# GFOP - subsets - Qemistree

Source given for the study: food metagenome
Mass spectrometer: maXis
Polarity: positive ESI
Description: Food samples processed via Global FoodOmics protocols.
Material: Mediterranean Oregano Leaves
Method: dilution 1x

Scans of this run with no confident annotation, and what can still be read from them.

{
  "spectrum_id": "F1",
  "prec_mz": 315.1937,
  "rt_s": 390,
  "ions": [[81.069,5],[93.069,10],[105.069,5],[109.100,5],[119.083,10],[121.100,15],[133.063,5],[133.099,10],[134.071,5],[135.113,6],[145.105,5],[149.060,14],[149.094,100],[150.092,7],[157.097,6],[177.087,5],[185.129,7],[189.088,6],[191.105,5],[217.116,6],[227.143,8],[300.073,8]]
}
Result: Ion formula probably C20H27O3+.
Chance of each structure for C20H26O3 [M+H]+: Riolozatrione, CC1CC2=C(C1)C(C1(C)C(=O)CC3C(C1=O)C3(C)C)C(C)C2=O: 13% | something else: 87%
Fragment ions: 227.143 C16H19O+ loss of C4H8O2 | 191.105 C12H15O2+ loss of C8H12O | 189.088 C12H13O2+ loss of C8H14O | 185.129 C14H17+ loss of C6H10O3 | 149.094 C10H13O+ loss of C10H14O2 | 133.099 C10H13+ loss of C10H14O3 | 133.063 C9H9O+ loss of C11H18O2 | 121.100 C9H13+ loss of C11H14O3 | 119.083 C9H11+ loss of C11H16O3 | 109.100 C8H13+ | 105.069 C8H9+ | 93.069 C7H9+ | 81.069 C6H9+

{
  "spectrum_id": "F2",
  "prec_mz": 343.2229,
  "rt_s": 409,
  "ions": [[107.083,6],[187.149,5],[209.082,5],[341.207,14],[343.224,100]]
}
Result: Ion formula probably C20H32NaO3+.

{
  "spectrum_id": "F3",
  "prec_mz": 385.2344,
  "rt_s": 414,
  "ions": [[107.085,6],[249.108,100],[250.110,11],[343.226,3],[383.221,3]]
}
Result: Tentative formulas, best first: C24H33O4+ (score 0.51, explains 83%). If C24H33O4+: peaks explained: 249.108 C14H17O4+, 107.085 C8H11+. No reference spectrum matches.

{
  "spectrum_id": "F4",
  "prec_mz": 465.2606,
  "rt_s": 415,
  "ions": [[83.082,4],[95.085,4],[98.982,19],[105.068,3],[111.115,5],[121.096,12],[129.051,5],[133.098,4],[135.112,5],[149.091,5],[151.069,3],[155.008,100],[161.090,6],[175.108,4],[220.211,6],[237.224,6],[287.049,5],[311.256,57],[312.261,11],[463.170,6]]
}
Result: Tentatively the lipid LPG 16:1 (C22H43O9P, [M+H-H2O]+).
Fragment ions: 311.256 C19H35O3+ loss of C3H7O5P | 155.008 C3H8O5P+ | 111.115 C8H15+ | 98.982 H4O4P+ | 95.085 C7H11+

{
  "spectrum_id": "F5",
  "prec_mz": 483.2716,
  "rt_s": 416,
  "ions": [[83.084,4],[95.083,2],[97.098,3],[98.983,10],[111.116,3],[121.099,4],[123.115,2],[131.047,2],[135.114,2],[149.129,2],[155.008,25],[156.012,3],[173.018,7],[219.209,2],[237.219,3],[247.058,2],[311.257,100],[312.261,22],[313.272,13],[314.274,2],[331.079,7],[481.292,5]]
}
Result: Tentatively the lipid LPG 16:1 (C22H43O9P, [M+H]+).
Fragment ions: 313.272 C19H37O3+ loss of C3H7O6P | 311.257 C19H35O3+ loss of C3H9O6P | 173.018 C3H10O6P+ | 155.008 C3H8O5P+ | 98.983 H4O4P+

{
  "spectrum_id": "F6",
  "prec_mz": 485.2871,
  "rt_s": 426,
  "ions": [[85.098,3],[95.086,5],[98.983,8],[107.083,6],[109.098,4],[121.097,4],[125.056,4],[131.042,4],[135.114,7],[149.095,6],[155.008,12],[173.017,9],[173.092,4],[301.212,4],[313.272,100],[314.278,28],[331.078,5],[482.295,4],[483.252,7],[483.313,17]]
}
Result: Probably LPG 16:0, C22H45O9P, as [M+H]+.
Fragment ions: 313.272 C19H37O3+ loss of C3H9O6P | 173.017 C3H10O6P+ | 155.008 C3H8O5P+ | 149.095 C10H13O+ | 135.114 C10H15+ | 109.098 C8H13+ | 107.083 C8H11+ | 98.983 H4O4P+ | 95.086 C7H11+

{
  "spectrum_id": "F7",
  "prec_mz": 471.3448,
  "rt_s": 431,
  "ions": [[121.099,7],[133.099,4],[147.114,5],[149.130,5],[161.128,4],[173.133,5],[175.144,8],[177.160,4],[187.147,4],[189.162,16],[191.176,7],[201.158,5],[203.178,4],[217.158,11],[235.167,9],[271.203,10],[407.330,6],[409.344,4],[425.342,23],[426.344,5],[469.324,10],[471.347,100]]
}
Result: Likely enoxolone, CC1(C(=O)O)CCC2(C)CCC3(C)C(=CC(=O)C4C5(C)CCC(O)C(C)(C)C5CCC43C)C2C1 (C30H46O4, [M+H]+).
Chance of each structure for C30H46O4 [M+H]+: enoxolone, CC1(C(=O)O)CCC2(C)CCC3(C)C(=CC(=O)C4C5(C)CCC(O)C(C)(C)C5CCC43C)C2C1: 84% | something else: 16%
Fragment ions: 471.347 C30H47O4+ (precursor) | 409.344 C29H45O+ loss of CH2O3 | 407.330 C29H43O+ loss of CH2O2 + H2O | 271.203 C19H27O+ | 235.167 C15H23O2+ | 217.158 C15H21O+ | 203.178 C15H23+ | 191.176 C14H23+ | 189.162 C14H21+ | 187.147 C14H19+ | 177.160 C13H21+ | 149.130 C11H17+ | 147.114 C11H15+ | 133.099 C10H13+ | 121.099 C9H13+

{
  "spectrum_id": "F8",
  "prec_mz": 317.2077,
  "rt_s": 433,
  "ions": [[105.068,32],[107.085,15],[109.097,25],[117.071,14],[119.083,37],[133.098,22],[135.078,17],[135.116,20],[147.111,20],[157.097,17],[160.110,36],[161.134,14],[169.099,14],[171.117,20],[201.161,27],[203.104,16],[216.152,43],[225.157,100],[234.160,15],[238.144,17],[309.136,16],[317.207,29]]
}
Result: Likely formula C18H30O3 ([M+Na]+, ion C18H30NaO3+). This ion alone may not settle the call.
Fragment ions: 317.207 C18H30NaO3+ (precursor) | 203.104 C11H16NaO2+ loss of C7H14O | 171.117 C13H15+ loss of C5H15NaO3 | 135.116 C10H15+ loss of C8H15NaO3 | 107.085 C8H11+

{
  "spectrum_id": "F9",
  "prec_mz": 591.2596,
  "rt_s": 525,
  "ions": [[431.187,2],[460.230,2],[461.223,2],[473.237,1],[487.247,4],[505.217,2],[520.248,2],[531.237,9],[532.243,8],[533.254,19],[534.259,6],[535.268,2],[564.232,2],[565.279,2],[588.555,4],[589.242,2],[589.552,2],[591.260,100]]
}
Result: Mass differences fit C2H4O2 to 531.237. Tentative formulas, best first: C27H43O14+ (score 0.13, explains 85%). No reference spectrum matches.

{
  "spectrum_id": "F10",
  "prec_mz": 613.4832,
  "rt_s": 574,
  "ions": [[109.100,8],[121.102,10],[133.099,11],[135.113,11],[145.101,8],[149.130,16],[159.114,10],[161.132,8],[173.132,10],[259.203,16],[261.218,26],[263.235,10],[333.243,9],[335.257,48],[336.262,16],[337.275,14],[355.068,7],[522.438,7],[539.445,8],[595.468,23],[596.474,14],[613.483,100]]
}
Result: Likely formula C39H64O5 ([M+H]+, ion C39H65O5+). A better scan would help confirm this.
Fragment ions: 613.483 C39H65O5+ (precursor) | 595.468 C39H63O4+ loss of H2O | 539.445 C36H59O3+ loss of C3H6O2 | 335.257 C21H35O3+ | 263.235 C18H31O+ | 261.218 C18H29O+ | 259.203 C18H27O+ | 173.132 C13H17+ | 161.132 C12H17+ | 159.114 C12H15+ | 149.130 C11H17+ | 133.099 C10H13+ | 109.100 C8H13+

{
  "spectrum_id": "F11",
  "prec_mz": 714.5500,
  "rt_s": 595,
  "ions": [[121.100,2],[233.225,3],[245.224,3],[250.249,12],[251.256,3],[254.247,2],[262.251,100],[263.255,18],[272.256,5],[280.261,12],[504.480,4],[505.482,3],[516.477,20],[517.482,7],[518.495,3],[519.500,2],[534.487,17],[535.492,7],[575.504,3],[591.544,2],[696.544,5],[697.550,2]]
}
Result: Tentatively the lipid HexCer 34:2;O3 (C40H75NO9, [M+H]+).
Fragment ions: 534.487 C34H64NO3+ loss of C6H12O6 | 280.261 C18H34NO+ | 272.256 C16H34NO2+ | 262.251 C18H32N+ | 250.249 C17H32N+

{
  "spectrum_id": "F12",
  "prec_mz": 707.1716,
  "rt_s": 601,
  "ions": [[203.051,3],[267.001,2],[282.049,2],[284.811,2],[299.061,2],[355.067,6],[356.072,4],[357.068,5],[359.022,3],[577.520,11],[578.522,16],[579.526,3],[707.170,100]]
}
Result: Reads as siloxane background ion. A better scan would help confirm this.

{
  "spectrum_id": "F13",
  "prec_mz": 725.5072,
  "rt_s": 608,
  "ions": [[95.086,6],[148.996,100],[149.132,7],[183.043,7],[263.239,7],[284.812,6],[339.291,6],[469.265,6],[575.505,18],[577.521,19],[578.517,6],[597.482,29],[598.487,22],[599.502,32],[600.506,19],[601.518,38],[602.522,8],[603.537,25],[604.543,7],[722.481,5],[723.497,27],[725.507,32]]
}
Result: Ion formula C41H74O8P+; adduct and structure open. A better scan would help confirm this.

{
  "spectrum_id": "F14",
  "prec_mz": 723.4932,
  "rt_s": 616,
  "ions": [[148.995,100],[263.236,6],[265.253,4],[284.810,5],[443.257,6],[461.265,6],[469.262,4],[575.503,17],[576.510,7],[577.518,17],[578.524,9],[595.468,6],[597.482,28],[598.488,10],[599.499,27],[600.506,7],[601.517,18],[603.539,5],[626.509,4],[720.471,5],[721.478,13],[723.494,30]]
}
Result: Likely formula C41H71O8P ([M+H]+, ion C41H72O8P+). A better scan would help confirm this.
Chance of each structure for C41H71O8P [M+H]+: CCC=CCC=CCC=CCCCCCCCC(=O)OC(COC(=O)CCCCCCCC=CCC=CCCCCC)COP(=O)(O)OCC: 30% | something else: 70%
Fragment ions: 723.494 C41H72O8P+ (precursor) | 601.517 C39H69O4+ loss of C2H3O4P | 599.499 C39H67O4+ loss of C2H5O4P | 577.518 C37H69O4+ loss of C4H3O4P | 575.503 C37H67O4+ loss of C4H5O4P | 469.262 C25H42O6P+ | 461.265 C23H42O7P+ | 263.236 C18H31O+

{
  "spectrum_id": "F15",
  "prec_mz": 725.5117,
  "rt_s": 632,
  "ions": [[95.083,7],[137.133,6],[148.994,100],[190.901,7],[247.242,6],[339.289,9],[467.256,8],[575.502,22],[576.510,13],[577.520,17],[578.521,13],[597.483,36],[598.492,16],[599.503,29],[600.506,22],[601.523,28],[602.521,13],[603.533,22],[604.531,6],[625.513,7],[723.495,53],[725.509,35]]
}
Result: Ion formula probably C41H74O8P+. A better scan would help confirm this.

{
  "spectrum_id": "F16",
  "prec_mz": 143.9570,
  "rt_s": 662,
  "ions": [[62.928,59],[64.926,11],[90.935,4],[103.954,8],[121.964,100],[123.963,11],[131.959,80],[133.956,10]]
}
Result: Reads as inorganic or metal-containing ion.

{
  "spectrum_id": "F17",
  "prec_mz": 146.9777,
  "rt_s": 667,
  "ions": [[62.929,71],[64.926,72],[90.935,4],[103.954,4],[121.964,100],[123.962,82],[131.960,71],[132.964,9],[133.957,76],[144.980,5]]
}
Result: Reads as inorganic or metal-containing ion.

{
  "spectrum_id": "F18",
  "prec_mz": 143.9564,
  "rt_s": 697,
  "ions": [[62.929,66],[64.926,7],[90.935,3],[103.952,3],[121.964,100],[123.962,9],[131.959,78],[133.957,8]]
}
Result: Reads as inorganic or metal-containing ion.

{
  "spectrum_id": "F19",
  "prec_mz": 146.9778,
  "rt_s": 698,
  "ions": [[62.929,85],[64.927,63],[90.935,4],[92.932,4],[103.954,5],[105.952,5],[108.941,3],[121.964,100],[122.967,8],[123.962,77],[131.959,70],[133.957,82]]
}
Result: Reads as inorganic or metal-containing ion.

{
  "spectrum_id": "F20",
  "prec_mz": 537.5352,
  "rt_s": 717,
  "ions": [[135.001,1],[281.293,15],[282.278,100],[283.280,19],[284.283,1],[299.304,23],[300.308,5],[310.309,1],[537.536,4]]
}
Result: Tentatively N-[2-(hexadecanoylamino)ethyl]hexadecanamide, CCCCCCCCCCCCCCCC(=O)NCCNC(=O)CCCCCCCCCCCCCCC or a related isomer (C34H68N2O2, [M+H]+).
Chance of each structure for C34H68N2O2 [M+H]+: N-[2-(hexadecanoylamino)ethyl]hexadecanamide, CCCCCCCCCCCCCCCC(=O)NCCNC(=O)CCCCCCCCCCCCCCC: 68% | something else: 32%
Fragment ions: 299.304 C18H39N2O+ | 282.278 C18H36NO+ | 281.293 C18H37N2+

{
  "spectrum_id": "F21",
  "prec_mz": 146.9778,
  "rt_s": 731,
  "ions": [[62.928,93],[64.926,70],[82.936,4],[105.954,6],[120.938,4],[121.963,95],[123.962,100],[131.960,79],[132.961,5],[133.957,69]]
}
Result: Reads as inorganic or metal-containing ion.

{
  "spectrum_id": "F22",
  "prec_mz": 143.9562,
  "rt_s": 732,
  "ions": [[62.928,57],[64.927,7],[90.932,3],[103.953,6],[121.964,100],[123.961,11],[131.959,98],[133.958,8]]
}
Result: Reads as inorganic or metal-containing ion.
